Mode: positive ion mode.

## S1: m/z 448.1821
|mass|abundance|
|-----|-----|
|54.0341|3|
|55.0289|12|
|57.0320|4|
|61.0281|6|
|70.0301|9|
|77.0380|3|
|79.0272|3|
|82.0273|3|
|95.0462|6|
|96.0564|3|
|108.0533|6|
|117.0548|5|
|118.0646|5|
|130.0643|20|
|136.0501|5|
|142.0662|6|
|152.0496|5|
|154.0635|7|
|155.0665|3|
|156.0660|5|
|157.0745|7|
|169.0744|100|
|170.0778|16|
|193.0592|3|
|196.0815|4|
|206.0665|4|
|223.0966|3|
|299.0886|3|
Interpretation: By mass alone: 70.0301 C3H4NO+, 61.0281 C2H5O2+, 55.0289 C2H3N2+. No confident formula. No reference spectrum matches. Elutes at 0.9 min.

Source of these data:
Organism or sample type: Antarctic bacteria
Acquired on: Agilent QTOF
Study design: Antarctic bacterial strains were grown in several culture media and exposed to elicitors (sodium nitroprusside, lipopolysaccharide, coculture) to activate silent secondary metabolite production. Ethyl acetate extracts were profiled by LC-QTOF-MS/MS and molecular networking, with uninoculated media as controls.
Medium: IMA
Treatment: lipopolysaccharide (LPS)
Project: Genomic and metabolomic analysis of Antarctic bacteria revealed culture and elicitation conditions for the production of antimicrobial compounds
